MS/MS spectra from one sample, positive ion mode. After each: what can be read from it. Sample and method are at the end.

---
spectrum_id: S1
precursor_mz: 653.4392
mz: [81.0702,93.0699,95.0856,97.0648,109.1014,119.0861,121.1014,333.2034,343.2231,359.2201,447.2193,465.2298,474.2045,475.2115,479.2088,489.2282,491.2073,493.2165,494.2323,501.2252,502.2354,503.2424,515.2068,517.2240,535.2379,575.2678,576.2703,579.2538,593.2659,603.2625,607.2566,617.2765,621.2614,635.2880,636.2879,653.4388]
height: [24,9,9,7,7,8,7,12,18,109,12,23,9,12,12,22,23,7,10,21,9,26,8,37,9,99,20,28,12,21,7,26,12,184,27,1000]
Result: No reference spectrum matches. No formula scored well. By mass alone: 95.0856 C7H11+, 93.0699 C7H9+, 81.0702 C6H9+. Retention time: 857 s.

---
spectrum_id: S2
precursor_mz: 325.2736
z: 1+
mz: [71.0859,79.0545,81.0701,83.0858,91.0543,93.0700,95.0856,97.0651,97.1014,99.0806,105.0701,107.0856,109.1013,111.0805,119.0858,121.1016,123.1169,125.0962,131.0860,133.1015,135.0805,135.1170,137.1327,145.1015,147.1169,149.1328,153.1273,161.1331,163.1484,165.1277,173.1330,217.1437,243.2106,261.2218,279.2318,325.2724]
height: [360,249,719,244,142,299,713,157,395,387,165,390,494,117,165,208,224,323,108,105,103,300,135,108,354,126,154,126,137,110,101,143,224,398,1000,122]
ion: ["C5H11+","C6H7+","C6H9+","C6H11+","C7H7+","C7H9+","C7H11+","C6H9O+","C7H13+","C6H11O+","C8H9+","C8H11+","C8H13+","C7H11O+","C9H11+","C9H13+","C9H15+","C8H13O+","C10H11+","C10H13+","C9H11O+","C10H15+","C10H17+","C11H13+","C11H15+","C11H17+","C10H17O+","C12H17+","C12H19+","C11H17O+","C13H17+",null,"C18H27+","C18H29O+","C18H31O2+","precursor"]
Result: Ion C20H37O3+, likely [M+H]+ of C20H36O3; structure open. Retention time: 848 s.

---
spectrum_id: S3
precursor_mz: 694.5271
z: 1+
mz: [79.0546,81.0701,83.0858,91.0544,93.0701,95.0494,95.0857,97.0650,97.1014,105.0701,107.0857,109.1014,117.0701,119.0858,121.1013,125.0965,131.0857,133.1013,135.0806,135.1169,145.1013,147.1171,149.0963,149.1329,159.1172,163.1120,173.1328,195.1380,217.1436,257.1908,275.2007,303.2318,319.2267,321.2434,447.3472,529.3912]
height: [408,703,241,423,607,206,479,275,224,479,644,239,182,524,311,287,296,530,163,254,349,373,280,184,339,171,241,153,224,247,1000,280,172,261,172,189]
ion: ["C6H7+","C6H9+","C6H11+","C7H7+","C7H9+","C6H7O+","C7H11+","C6H9O+","C7H13+","C8H9+","C8H11+","C8H13+","C9H9+","C9H11+","C9H13+","C8H13O+","C10H11+","C10H13+","C9H11O+","C10H15+","C11H13+","C11H15+","C10H13O+","C11H17+","C12H15+","C11H15O+","C13H17+","C12H19O2+","C11H21O4+","C18H25O+","C18H27O2+","C20H31O2+","C20H31O3+","C20H33O3+","C28H47O4+",null]
Result: Ion formula probably C40H72NO8+. This scan alone may not settle the call. Retention time: 856 s.

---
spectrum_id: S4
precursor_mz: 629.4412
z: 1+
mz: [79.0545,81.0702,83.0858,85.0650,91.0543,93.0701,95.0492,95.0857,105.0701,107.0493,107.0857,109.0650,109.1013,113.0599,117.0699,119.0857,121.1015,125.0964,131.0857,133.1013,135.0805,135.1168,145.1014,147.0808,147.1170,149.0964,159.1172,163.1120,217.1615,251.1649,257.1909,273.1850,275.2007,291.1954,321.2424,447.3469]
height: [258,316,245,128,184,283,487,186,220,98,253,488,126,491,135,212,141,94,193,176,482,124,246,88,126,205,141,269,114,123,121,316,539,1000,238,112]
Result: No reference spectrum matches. Formula candidates: C38H61O7+ (100% of fragment height). If right, neutral C38H60O7, [M+H]+. Under C38H61O7+: fragments: 447.3469 C28H47O4+, 321.2424 C20H33O3+, 291.1954 C18H27O3+, 275.2007 C18H27O2+, 273.1850 C18H25O2+, 257.1909 C18H25O+, 251.1649 C15H23O3+, 163.1120 C11H15O+, 159.1172 C12H15+, 149.0964 C10H13O+, 147.1170 C11H15+, 147.0808 C10H11O+, 145.1014 C11H13+, 135.1168 C10H15+, 135.0805 C9H11O+, 133.1013 C10H13+, 131.0857 C10H11+, 125.0964 C8H13O+, 121.1015 C9H13+, 119.0857 C9H11+, 117.0699 C9H9+, 113.0599 C6H9O2+, 109.1013 C8H13+, 109.0650 C7H9O+, 107.0857 C8H11+, 107.0493 C7H7O+, 105.0701 C8H9+, 95.0857 C7H11+, 95.0492 C6H7O+, 93.0701 C7H9+, 91.0543 C7H7+, 85.0650 C5H9O+, 83.0858 C6H11+, 81.0702 C6H9+, 79.0545 C6H7+. Retention time: 854 s.

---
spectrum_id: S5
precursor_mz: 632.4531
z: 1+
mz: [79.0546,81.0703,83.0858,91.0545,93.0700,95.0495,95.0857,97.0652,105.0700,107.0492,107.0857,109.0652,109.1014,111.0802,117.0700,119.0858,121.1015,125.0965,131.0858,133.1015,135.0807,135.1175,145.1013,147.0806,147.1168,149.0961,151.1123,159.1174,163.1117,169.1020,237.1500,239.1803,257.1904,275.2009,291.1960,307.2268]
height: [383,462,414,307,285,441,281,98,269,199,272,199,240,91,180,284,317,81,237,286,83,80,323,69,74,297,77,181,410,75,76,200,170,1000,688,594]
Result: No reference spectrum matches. Formula candidates: C37H62NO7+ (100% of fragment height). Under C37H62NO7+: fragments: 307.2268 C19H31O3+, 291.1960 C18H27O3+, 275.2009 C18H27O2+, 257.1904 C18H25O+, 239.1803 C18H23+, 237.1500 C14H21O3+, 169.1020 C13H13+, 163.1117 C11H15O+, 159.1174 C12H15+, 151.1123 C10H15O+, 149.0961 C10H13O+, 147.1168 C11H15+, 147.0806 C10H11O+, 145.1013 C11H13+, 135.1175 C10H15+, 135.0807 C9H11O+, 133.1015 C10H13+, 131.0858 C10H11+, 125.0965 C8H13O+, 121.1015 C9H13+, 119.0858 C9H11+, 117.0700 C9H9+, 111.0802 C7H11O+, 109.1014 C8H13+, 109.0652 C7H9O+, 107.0857 C8H11+, 107.0492 C7H7O+, 105.0700 C8H9+, 97.0652 C6H9O+, 95.0857 C7H11+, 95.0495 C6H7O+, 93.0700 C7H9+, 91.0545 C7H7+, 83.0858 C6H11+, 81.0703 C6H9+, 79.0546 C6H7+. Retention time: 859 s.

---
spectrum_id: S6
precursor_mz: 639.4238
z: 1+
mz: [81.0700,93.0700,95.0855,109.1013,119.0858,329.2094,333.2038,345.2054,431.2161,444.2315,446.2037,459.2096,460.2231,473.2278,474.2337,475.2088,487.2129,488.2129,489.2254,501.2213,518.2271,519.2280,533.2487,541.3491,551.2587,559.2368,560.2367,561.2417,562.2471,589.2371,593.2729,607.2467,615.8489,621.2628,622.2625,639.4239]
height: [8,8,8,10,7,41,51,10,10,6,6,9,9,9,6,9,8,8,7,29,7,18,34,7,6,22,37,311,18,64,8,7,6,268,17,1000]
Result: Ion formula probably C37H60NaO7+. This ion alone may not settle the call. Retention time: 855 s.

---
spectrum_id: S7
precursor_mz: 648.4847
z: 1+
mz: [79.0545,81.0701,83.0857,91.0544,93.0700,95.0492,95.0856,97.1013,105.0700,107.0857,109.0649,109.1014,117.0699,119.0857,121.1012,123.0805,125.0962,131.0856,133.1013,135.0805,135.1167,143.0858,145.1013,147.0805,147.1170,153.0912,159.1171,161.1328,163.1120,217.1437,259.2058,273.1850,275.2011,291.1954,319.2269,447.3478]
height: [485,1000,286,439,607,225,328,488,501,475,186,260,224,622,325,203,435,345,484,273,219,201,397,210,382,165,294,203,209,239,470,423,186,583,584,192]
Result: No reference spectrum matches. Formula candidates: C38H66NO7+ (100% of fragment height). Under C38H66NO7+: peaks explained: 447.3478 C28H47O4+, 319.2269 C20H31O3+, 291.1954 C18H27O3+, 275.2011 C18H27O2+, 273.1850 C18H25O2+, 259.2058 C18H27O+, 217.1437 C11H21O4+, 163.1120 C11H15O+, 161.1328 C12H17+, 159.1171 C12H15+, 153.0912 C9H13O2+, 147.1170 C11H15+, 147.0805 C10H11O+, 145.1013 C11H13+, 143.0858 C11H11+, 135.1167 C10H15+, 135.0805 C9H11O+, 133.1013 C10H13+, 131.0856 C10H11+, 125.0962 C8H13O+, 123.0805 C8H11O+, 121.1012 C9H13+, 119.0857 C9H11+, 117.0699 C9H9+, 109.1014 C8H13+, 109.0649 C7H9O+, 107.0857 C8H11+, 105.0700 C8H9+, 97.1013 C7H13+, 95.0856 C7H11+, 95.0492 C6H7O+, 93.0700 C7H9+, 91.0544 C7H7+, 83.0857 C6H11+, 81.0701 C6H9+, 79.0545 C6H7+. Retention time: 843 s.

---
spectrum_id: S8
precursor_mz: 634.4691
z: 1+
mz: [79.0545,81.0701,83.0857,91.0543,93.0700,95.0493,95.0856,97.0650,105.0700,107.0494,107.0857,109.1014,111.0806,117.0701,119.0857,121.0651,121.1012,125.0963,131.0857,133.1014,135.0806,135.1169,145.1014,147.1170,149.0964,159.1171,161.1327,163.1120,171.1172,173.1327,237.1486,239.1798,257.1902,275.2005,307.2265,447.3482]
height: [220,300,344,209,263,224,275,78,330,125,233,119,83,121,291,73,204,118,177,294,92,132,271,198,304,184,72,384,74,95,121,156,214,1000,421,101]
ion: ["C6H7+","C6H9+","C6H11+","C7H7+","C7H9+","C6H7O+","C7H11+","C6H9O+","C8H9+","C7H7O+","C8H11+","C8H13+","C7H11O+","C9H9+","C9H11+","C8H9O+","C9H13+","C8H13O+","C10H11+","C10H13+","C9H11O+","C10H15+","C11H13+","C11H15+","C10H13O+","C12H15+","C12H17+","C11H15O+","C13H15+","C13H17+","C14H21O3+","C18H23+","C18H25O+","C18H27O2+","C19H31O3+","C28H47O4+"]
Result: Ion formula probably C37H64NO7+. Retention time: 854 s.

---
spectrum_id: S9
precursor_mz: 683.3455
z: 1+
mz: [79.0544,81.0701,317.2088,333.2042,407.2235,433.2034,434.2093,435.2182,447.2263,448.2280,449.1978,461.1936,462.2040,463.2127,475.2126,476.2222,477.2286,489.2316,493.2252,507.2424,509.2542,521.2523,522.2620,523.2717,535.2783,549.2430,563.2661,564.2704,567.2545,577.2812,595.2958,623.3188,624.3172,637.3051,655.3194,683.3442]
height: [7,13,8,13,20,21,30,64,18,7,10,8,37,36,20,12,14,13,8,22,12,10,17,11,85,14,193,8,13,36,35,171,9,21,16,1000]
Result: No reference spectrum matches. No formula scored well. Mass differences fit C2H6O to 637.3051. By mass alone: 81.0701 C6H9+. Retention time: 838 s.

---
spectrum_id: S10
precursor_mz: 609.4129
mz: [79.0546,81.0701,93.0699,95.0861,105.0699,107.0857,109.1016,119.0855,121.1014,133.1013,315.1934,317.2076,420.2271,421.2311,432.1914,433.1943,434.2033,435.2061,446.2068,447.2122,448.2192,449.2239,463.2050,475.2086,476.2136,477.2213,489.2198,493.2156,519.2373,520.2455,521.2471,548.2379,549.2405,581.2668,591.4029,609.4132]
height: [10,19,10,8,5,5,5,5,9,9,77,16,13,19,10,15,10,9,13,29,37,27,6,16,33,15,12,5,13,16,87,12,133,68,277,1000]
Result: Ion C36H58NaO6+, likely [M+Na]+ of C36H58O6; structure open. Retention time: 848 s.

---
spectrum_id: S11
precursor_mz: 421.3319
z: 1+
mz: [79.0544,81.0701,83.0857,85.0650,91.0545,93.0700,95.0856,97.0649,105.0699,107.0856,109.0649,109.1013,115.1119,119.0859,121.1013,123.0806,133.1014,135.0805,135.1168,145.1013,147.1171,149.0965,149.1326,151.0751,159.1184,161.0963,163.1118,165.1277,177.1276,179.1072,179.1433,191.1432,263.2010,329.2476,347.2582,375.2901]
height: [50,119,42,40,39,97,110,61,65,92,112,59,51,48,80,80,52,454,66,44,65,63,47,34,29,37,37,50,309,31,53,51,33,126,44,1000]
ion: ["C6H7+","C6H9+","C6H11+",null,null,"C7H9+","C7H11+","C6H9O+","C8H9+","C8H11+","C7H9O+","C8H13+","C7H15O+","C9H11+","C9H13+","C8H11O+","C10H13+","C9H11O+","C10H15+","C11H13+","C11H15+","C10H13O+","C11H17+",null,null,null,null,"C11H17O+","C12H17O+",null,"C12H19O+","C13H19O+",null,null,"C22H35O3+","C24H39O3+"]
Result: Ion formula probably C26H45O4+. This ion alone may not settle the call. Retention time: 842 s.

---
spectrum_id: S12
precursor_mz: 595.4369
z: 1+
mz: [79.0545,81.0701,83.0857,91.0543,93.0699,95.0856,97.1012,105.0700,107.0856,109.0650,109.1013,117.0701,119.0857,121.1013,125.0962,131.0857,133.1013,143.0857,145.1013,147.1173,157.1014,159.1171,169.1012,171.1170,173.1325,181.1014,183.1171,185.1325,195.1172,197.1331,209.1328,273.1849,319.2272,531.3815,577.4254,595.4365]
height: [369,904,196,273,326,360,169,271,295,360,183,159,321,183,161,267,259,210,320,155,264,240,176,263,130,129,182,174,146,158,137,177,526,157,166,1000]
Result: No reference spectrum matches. Formula candidates: C38H59O5+ (100% of fragment height). Under C38H59O5+: peaks explained: 577.4254 C38H57O4+, 531.3815 C36H51O3+, 319.2272 C20H31O3+, 273.1849 C18H25O2+, 209.1328 C16H17+, 197.1331 C15H17+, 195.1172 C15H15+, 185.1325 C14H17+, 183.1171 C14H15+, 181.1014 C14H13+, 173.1325 C13H17+, 171.1170 C13H15+, 169.1012 C13H13+, 159.1171 C12H15+, 157.1014 C12H13+, 147.1173 C11H15+, 145.1013 C11H13+, 143.0857 C11H11+, 133.1013 C10H13+, 131.0857 C10H11+, 125.0962 C8H13O+, 121.1013 C9H13+, 119.0857 C9H11+, 117.0701 C9H9+, 109.1013 C8H13+, 109.0650 C7H9O+, 107.0856 C8H11+, 105.0700 C8H9+, 97.1012 C7H13+, 95.0856 C7H11+, 93.0699 C7H9+, 91.0543 C7H7+, 83.0857 C6H11+, 81.0701 C6H9+, 79.0545 C6H7+. Mass differences fit H2O to 577.4254. Retention time: 842 s.

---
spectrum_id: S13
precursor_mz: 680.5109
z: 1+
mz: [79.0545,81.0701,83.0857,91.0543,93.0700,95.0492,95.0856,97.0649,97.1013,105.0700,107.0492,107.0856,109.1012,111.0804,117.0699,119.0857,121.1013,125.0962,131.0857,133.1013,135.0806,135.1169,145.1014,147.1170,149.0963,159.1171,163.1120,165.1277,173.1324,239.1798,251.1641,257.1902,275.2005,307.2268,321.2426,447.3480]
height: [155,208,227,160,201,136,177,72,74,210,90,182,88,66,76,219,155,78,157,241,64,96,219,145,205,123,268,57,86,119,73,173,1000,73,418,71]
ion: ["C6H7+","C6H9+","C6H11+","C7H7+","C7H9+","C6H7O+","C7H11+","C6H9O+","C7H13+","C8H9+","C7H7O+","C8H11+","C8H13+","C7H11O+","C9H9+","C9H11+","C9H13+","C8H13O+","C10H11+","C10H13+","C9H11O+","C10H15+","C11H13+","C11H15+","C10H13O+","C12H15+","C11H15O+","C11H17O+","C13H17+","C18H23+","C15H23O3+","C18H25O+","C18H27O2+","C19H31O3+","C20H33O3+","C28H47O4+"]
Result: Ion formula probably C39H70NO8+. This ion alone may not settle the call. Retention time: 847 s.

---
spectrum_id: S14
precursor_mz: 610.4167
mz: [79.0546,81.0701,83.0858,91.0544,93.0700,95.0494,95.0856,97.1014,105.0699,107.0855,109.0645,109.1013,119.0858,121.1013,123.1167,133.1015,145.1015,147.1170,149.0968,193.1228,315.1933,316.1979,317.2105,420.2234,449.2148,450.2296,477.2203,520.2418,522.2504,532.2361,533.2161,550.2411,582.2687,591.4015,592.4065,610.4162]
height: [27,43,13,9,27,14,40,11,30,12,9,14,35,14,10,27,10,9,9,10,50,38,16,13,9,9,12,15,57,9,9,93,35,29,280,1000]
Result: Ion formula probably C36H58NaO6+. What was isolated is the M+1 isotope of that ion. Retention time: 848 s.

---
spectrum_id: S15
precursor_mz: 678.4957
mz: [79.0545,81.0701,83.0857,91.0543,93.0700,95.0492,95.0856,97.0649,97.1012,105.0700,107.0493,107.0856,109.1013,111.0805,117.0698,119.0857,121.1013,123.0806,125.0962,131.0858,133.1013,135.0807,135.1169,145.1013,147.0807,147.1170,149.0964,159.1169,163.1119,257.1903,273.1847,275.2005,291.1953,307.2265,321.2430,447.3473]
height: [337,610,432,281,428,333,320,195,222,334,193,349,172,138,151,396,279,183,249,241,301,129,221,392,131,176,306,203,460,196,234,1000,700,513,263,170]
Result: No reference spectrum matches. Formula candidates: C39H68NO8+ (100% of fragment height). Under C39H68NO8+: fragments: 447.3473 C28H47O4+, 321.2430 C20H33O3+, 307.2265 C19H31O3+, 291.1953 C18H27O3+, 275.2005 C18H27O2+, 273.1847 C18H25O2+, 257.1903 C18H25O+, 163.1119 C11H15O+, 159.1169 C12H15+, 149.0964 C10H13O+, 147.1170 C11H15+, 147.0807 C10H11O+, 145.1013 C11H13+, 135.1169 C10H15+, 135.0807 C9H11O+, 133.1013 C10H13+, 131.0858 C10H11+, 125.0962 C8H13O+, 123.0806 C8H11O+, 121.1013 C9H13+, 119.0857 C9H11+, 117.0698 C9H9+, 111.0805 C7H11O+, 109.1013 C8H13+, 107.0856 C8H11+, 107.0493 C7H7O+, 105.0700 C8H9+, 97.1012 C7H13+, 97.0649 C6H9O+, 95.0856 C7H11+, 95.0492 C6H7O+, 93.0700 C7H9+, 91.0543 C7H7+, 83.0857 C6H11+, 81.0701 C6H9+, 79.0545 C6H7+. Retention time: 850 s.

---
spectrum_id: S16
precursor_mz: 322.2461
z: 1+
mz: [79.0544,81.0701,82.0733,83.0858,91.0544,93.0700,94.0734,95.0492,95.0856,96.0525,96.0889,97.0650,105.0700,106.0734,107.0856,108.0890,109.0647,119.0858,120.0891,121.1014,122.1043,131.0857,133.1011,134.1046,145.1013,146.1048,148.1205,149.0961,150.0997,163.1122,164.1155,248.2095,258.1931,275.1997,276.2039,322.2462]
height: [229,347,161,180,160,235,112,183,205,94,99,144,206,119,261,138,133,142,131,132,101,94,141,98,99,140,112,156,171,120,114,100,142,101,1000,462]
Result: Ion formula probably C20H33O3+. What was isolated is the M+1 isotope of that ion. Retention time: 840 s.

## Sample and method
Study organism: Solanum lycopersicum
Mass spectrometer: Q Exactive
Method: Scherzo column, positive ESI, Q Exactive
Material: soil
Extract: methanol-water (1:1)
Dataset: Tomato Endophyte Positive Mode
Tags: Tomato, Endophyte
